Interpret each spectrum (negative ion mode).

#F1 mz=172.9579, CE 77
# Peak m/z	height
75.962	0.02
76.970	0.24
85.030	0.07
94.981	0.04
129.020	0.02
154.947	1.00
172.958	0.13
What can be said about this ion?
Reads as inorganic or metal-containing ion. (p = 0.80). It comes off at 8.0 min.

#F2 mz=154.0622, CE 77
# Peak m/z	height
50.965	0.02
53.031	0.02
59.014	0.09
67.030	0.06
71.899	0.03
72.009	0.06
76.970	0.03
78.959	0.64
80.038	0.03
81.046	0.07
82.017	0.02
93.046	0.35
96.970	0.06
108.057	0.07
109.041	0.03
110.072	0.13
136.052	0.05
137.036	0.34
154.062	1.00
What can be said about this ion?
Neutral losses: NH3 to 137.036, CO2 to 110.072, CH2O2 to 108.057. Ion formula C6H8N3O2-; adduct and structure open. Likely class: Carboxylic acids and derivatives. (p = 1.00). It comes off at 8.0 min.

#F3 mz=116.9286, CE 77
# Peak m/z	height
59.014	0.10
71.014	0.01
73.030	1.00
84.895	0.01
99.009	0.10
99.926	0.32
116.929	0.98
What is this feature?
Unassigned. The spectrum may be mixed. It comes off at 8.0 min.

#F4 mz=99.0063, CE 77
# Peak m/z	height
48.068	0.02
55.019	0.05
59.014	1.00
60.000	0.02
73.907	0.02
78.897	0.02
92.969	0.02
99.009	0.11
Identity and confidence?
Low-mass fragments fit 59.014 C2H3O2-. It comes off at 8.1 min.

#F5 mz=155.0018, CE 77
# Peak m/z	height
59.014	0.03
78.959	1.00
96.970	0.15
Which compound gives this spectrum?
Reads as inorganic or metal-containing ion. (p = 0.80) The spectrum may be mixed. It comes off at 8.1 min.

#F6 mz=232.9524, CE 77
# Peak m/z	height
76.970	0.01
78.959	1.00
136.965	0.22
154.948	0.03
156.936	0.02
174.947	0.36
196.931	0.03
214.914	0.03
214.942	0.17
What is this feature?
Reads as inorganic or metal-containing ion. (p = 0.80). It comes off at 8.1 min.

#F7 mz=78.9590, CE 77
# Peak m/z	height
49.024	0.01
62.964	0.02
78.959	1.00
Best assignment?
Reads as inorganic or metal-containing ion. This scan alone may not settle the call. (p = 0.78). It comes off at 8.1 min.

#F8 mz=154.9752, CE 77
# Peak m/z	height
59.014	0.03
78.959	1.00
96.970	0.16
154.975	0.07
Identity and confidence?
[M-H]- of C2H5O6P, probably 2-Phosphoglycolic Acid, O=C(O)COP(=O)(O)O. Likely class: Organic phosphoric acids and derivatives. (p = 0.82). It comes off at 8.1 min.
Candidates for C2H5O6P [M-H]-, with the chance of each: 0.82 2-Phosphoglycolic Acid, O=C(O)COP(=O)(O)O; 0.18 something else

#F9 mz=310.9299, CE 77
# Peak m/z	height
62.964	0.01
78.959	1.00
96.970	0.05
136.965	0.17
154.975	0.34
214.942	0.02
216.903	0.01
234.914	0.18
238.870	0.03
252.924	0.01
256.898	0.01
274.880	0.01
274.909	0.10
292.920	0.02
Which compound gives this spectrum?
Reads as inorganic or metal-containing ion. (p = 0.80) The spectrum may be mixed. It comes off at 8.1 min.

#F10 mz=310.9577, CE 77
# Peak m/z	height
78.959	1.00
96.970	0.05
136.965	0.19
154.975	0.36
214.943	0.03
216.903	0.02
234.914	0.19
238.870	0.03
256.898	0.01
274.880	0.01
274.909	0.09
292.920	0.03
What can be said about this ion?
Reads as inorganic or metal-containing ion. (p = 0.80) The spectrum may be mixed. It comes off at 8.1 min.

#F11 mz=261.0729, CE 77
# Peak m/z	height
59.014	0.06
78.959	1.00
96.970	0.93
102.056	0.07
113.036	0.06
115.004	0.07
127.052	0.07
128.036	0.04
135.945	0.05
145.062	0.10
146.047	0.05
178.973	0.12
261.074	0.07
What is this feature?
Low-mass fragments fit 145.062 C5H9N2O3-, 127.052 C5H7N2O2-, 115.004 C4H3O4-, 113.036 C4H5N2O2-, 102.056 C4H8NO2-. It comes off at 8.1 min.

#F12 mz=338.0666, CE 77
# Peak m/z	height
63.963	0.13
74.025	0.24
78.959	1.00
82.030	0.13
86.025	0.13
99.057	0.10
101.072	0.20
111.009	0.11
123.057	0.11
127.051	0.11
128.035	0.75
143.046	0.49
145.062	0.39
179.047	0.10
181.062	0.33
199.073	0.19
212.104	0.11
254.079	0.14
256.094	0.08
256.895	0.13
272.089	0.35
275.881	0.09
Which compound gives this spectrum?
Ion formula C10H16N3O8S-; adduct and structure open. Likely class: Carboxylic acids and derivatives. This scan alone may not settle the call. (p = 0.94). It comes off at 8.1 min.

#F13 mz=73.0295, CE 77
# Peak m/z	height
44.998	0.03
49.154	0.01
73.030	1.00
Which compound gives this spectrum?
Neutral losses: C2H4 to 44.998. Ion formula C3H5O2-; adduct and structure open. This scan alone may not settle the call. (p = 0.98). It comes off at 8.1 min.
Candidates, with the chance of each: 0.10 propionate, CCC(=O)O as [M-H]-; 0.05 Hydroxyacetone, CC(=O)CO as [M-H]-; 0.03 Glycerol, OCC(O)CO as [M-H-H2O]-; 0.03 Methyl acetate, COC(C)=O as [M-H]-; 0.79 something else

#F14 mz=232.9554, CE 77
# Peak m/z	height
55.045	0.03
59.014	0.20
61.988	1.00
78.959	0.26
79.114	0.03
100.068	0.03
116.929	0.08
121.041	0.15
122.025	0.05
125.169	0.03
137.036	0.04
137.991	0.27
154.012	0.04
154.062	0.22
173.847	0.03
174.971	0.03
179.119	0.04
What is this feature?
Not annotated. It comes off at 8.2 min.

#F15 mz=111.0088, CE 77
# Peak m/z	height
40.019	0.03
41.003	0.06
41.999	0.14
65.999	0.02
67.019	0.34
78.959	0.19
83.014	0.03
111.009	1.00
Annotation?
Neutral losses: CO2 to 67.019. [M-H]- of C5H4O3; best candidate, uncertain: 2-Furoic acid, O=C(O)c1ccco1. (p = 0.52). It comes off at 8.2 min.
Candidates for C5H4O3 [M-H]-, with the chance of each: 0.52 2-Furoic acid, O=C(O)c1ccco1; 0.07 4-hydroxy-5-methylidenefuran-2-one, C=C1OC(=O)C=C1O; 0.06 Citraconic anhydride, CC1=CC(=O)OC1=O; 0.05 3-Furoic acid, O=C(O)c1ccoc1; 0.30 something else

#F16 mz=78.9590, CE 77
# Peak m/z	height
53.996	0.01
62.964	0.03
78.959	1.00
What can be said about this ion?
Reads as inorganic or metal-containing ion. This scan alone may not settle the call. (p = 0.78). It comes off at 8.3 min.

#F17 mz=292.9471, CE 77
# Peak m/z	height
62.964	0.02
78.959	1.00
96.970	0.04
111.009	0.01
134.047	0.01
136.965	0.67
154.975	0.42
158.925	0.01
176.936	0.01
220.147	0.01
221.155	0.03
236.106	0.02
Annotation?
Reads as inorganic or metal-containing ion. (p = 0.80). It comes off at 8.3 min.

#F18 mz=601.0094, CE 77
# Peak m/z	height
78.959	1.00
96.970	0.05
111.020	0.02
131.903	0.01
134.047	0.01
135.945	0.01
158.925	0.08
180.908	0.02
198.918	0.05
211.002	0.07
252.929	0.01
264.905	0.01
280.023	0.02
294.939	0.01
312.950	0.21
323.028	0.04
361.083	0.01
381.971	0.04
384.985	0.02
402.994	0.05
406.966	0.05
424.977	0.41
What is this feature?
Neutral losses: C6H8O6 to 424.977. Likely Uridine 5'-diphosphoglucuronic acid, O=C(O)C1OC(OP(=O)(O)OP(=O)(O)OCC2OC(n3ccc(=O)[nH]c3=O)C(O)C2O)C(O)C(O)C1O or a close isomer (C15H22N2O18P2, [M+Na-2H]-). Likely class: Pyrimidine nucleotides. Another ion of the same compound would help confirm this. (p = 0.83). It comes off at 8.3 min.

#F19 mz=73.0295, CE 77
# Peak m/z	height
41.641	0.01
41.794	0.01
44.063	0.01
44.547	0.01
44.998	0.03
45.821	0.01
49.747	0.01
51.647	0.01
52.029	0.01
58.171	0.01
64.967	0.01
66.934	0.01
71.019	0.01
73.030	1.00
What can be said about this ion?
Neutral losses: C2H4 to 44.998. Ion formula C3H5O2-; adduct and structure open. May be an in-source fragment. It comes off at 8.3 min.

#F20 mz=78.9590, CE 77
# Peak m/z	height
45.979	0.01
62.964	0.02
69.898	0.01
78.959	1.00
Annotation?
Reads as inorganic or metal-containing ion. This scan alone may not settle the call. (p = 0.78). It comes off at 8.3 min.

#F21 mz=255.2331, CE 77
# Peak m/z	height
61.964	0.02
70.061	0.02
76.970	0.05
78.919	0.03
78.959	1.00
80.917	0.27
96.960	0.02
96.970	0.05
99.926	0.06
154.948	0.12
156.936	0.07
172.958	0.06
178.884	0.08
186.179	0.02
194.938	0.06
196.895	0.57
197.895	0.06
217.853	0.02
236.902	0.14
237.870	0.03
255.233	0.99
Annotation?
Tentative composition C16H31O2-. Much of the strong signal is not assigned to this ion. The spectrum may be mixed. It comes off at 8.3 min.

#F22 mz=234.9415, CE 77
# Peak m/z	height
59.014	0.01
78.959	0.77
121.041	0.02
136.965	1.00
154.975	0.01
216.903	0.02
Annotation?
Neutral losses: H3PO4 to 136.965. Ion C2H5O9P2-, likely [M-H]- of C2H6O9P2; structure open. (p = 0.83). It comes off at 8.3 min.
Candidates for C2H6O9P2 [M-H]-, with the chance of each: 0.19 phosphono 2-phosphonooxyacetate, O=C(COP(=O)(O)O)OP(=O)(O)O; 0.07 O=C(O)COP(=O)(O)OP(=O)(O)O (in silico); 0.03 O=C(O)C(OP(=O)(O)O)P(=O)(O)O (in silico); 0.71 something else

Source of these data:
Source: Mus musculus
Instrument: Thermo orbitrap exploris 240
Preparation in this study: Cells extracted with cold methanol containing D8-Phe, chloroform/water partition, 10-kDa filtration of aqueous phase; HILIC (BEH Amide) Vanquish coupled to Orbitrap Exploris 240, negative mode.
Sample metadata: treatment: unlabeled BCAA; genotype: control (empty vector); material: differentiated brown adipocytes; chromatography: HILIC; ACQUITY UPLC BEH Amide (100 × 2.1mm, 1.7um)
Study: 13C BCAA tracing in differentiated brown adipocyte
Repository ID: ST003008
